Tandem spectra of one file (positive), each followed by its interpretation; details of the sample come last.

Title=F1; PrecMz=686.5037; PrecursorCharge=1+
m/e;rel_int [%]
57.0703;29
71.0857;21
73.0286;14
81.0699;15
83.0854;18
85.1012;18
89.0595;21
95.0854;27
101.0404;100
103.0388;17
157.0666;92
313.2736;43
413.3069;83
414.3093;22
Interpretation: Tentative composition C34H72NO12+. This scan alone may not settle the call. It comes off at 394 s.

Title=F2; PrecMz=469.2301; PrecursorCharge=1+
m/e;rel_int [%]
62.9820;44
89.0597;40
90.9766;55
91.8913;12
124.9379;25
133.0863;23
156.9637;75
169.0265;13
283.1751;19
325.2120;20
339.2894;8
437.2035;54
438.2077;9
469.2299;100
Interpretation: Tentative composition C22H29N8O4+. This spectrum alone may not be enough to confirm it. It comes off at 400 s.

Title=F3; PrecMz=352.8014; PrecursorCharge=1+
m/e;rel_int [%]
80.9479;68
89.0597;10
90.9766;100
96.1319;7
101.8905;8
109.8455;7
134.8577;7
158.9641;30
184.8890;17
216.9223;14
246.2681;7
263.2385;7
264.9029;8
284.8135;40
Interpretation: Reads as inorganic or metal-containing ion. Estimated probability 0.80. It comes off at 434 s.

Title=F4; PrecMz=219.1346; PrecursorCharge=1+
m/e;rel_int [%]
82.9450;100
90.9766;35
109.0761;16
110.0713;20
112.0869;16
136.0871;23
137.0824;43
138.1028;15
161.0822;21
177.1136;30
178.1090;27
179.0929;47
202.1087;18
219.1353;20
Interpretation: Tentative composition C10H15N6+. This scan alone may not settle the call. Estimated probability 0.79. It comes off at 442 s.
Fragment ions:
- 109.0761 C6H9N2+
- 110.0713 C5H8N3+
- 112.0869 C5H10N3+
- 136.0871 C7H10N3+
- 137.0824 C6H9N4+
- 138.1028 C7H12N3+
- 161.0822 C8H9N4+
- 178.1090 C8H12N5+
- 202.1087 C10H12N5+
- 219.1353 precursor

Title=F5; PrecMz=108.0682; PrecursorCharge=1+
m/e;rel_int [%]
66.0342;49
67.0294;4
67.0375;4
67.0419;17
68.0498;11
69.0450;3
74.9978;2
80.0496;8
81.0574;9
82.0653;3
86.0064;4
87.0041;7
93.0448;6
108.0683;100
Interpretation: Mass differences fit HCN to 81.0574. Small ions: 93.0448 C5H5N2+, 80.0496 C5H6N+, 69.0450 C3H5N2+, 68.0498 C4H6N+, 67.0294 C3H3N2+, 66.0342 C4H4N+. Formula: undetermined. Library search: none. It comes off at 496 s.

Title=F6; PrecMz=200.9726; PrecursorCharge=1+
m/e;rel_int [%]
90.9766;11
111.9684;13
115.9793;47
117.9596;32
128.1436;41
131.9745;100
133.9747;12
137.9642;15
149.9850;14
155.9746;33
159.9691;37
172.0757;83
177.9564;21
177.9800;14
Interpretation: Reads as inorganic or metal-containing ion. Estimated probability 0.65. It comes off at 498 s.

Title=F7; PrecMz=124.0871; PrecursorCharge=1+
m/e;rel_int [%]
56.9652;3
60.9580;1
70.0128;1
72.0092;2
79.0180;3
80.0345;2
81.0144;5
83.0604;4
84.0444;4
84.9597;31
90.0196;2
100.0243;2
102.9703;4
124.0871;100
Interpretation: Tentative composition C6H10N3+. This scan alone may not settle the call. It comes off at 501 s.

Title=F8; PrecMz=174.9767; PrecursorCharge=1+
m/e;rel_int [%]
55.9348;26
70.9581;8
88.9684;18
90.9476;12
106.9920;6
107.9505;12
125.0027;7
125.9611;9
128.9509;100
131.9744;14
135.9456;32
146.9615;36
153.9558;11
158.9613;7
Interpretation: Reads as inorganic or metal-containing ion. Estimated probability 0.80. It comes off at 519 s.

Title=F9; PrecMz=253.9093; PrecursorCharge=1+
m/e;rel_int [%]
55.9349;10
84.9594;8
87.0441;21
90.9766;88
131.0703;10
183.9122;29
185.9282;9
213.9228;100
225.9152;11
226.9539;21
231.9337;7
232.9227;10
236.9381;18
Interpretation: Reads as inorganic or metal-containing ion. Estimated probability 0.80. It comes off at 530 s.

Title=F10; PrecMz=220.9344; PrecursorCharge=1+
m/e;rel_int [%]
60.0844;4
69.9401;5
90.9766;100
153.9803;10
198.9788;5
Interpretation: Reads as inorganic or metal-containing ion. Estimated probability 0.65. It comes off at 560 s.

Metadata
Species: Homo sapiens
Instrument: Q Exactive
Preparation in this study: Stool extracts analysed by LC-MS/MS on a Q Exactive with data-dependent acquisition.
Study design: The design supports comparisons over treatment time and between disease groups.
Time: week 0
Clinical group: Crohn's disease
Material: feces
Study: Untargeted Metabolomics Samples UCSD
Keywords: untargeted metabolomics, LCMS
